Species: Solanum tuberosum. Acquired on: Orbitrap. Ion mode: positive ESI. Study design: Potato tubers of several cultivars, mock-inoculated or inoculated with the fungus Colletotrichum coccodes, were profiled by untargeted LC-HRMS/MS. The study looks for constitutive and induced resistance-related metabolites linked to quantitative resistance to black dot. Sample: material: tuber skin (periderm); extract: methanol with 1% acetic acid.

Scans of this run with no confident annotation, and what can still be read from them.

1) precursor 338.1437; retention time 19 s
+++ (50-100%): 320.133 [C13H22NO8+ (loss of H2O)], 338.143 [precursor]
++ (10-50%): 302.123 [C13H20NO7+ (loss of 2 H2O)]
+ (0-10%): 162.076 [C6H12NO4+], 112.050, 144.065 [C6H10NO3+], 176.091 [C7H14NO4+], 97.029 [C5H5O2+], 284.112 [C13H18NO6+ (loss of 3 H2O)], 188.091 [C8H14NO4+], 95.049 [C6H7O+], 158.081 [C7H12NO3+], 242.101
Likely formula C13H23NO9 ([M+H]+, ion C13H24NO9+). Likely class: Organooxygen compounds. Confidence 0.81.
Possible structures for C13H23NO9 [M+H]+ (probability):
  O=CC(NC1C=C(CO)C(O)C(O)C1O)C(O)C(O)C(O)CO 9%
  OCC1=CC(NC2C(O)C(O)COC2(O)CO)C(O)C(O)C1O 4%
  OCC1=CC(NC2OC(CO)C(O)C(O)C2O)C(O)C(O)C1O (in silico) 4%
  OCC1=CC(NCC2OC(O)C(O)C(O)C2O)C(O)C(O)C1O (in silico) 3%
  something else 80%

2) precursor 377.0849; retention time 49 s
+++ (50-100%): 377.085 [precursor]
++ (10-50%): 163.039 [C9H7O3+], 215.052 [C7H12NaO6+]
+ (0-10%): 185.021 [C9H6NaO3+], 167.069, 373.899, 179.069, 257.126, 131.136, 126.915
[M+Na]+ of C16H18O9; a weak lead is Chlorogenic Acid, O=C(C=Cc1ccc(O)c(O)c1)OC1CC(O)(C(=O)O)CC(O)C1O or something close to it. Confidence 0.66.
Possible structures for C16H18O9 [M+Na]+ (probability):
  Chlorogenic Acid, O=C(C=Cc1ccc(O)c(O)c1)OC1CC(O)(C(=O)O)CC(O)C1O 29%
  O=C(C=Cc1ccc(O)c(O)c1)OC1CC(O)CC(O)(C(=O)O)C1O 5%
  O=COC1(O)CC(O)C(O)C(OC(=O)C=Cc2ccc(O)c(O)c2)C1 3%
  something else 63%

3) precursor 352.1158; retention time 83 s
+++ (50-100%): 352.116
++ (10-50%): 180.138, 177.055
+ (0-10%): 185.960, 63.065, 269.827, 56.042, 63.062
Best ion formula, uncertain: C18H19NNaO5+. This scan alone may not settle the call.

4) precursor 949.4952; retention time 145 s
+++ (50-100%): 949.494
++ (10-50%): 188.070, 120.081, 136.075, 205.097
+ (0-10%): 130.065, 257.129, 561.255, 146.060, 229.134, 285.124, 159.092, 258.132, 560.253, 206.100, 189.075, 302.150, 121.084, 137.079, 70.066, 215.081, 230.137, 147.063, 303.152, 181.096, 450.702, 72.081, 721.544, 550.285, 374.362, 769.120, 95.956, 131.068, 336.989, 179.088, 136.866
Small ions: 159.092 C10H11N2+, 130.065 C9H8N+, 120.081 C8H10N+, 72.081 C4H10N+, 70.066 C4H8N+. Commonly read as 159.092 (tryptophan immonium), 130.065 (indole methylene), 120.081 (phenylalanine immonium), though other structures fit. No confident formula. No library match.

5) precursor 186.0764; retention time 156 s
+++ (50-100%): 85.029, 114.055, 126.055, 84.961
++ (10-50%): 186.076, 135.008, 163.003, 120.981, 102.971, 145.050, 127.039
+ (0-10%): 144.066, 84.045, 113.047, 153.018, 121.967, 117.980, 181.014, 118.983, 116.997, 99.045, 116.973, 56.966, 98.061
Mass differences fit C2H4O2 to 126.055. Ranked ion formulas (unconfirmed): C8H12NO4+, score 0.56. Top candidate: [M+H]+ of C8H11NO4. Under C8H12NO4+: fragments: 145.050 C6H9O4+, 144.066 C6H10NO3+, 127.039 C6H7O3+, 126.055 C6H8NO2+, 114.055 C5H8NO2+, 99.045 C5H7O2+, 98.061 C5H8NO+, 85.029 C4H5O2+, 84.045 C4H6NO+. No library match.

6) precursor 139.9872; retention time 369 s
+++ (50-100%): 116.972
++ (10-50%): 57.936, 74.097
Likely inorganic or metal-containing ion. Confidence 0.80.

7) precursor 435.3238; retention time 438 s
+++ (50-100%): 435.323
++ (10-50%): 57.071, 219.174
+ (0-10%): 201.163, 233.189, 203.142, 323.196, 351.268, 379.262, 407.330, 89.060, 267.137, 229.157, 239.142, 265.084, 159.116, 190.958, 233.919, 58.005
Mass differences fit CO to 407.330, C4H8 to 379.262. Small ions: 89.060 C4H9O2+, 57.071 C4H9+. Ranked ion formulas (unconfirmed): C23H48O5P+, score 0.36; C30H43O2+, score 0.29; C25H43N2O4+, score 0.18. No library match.
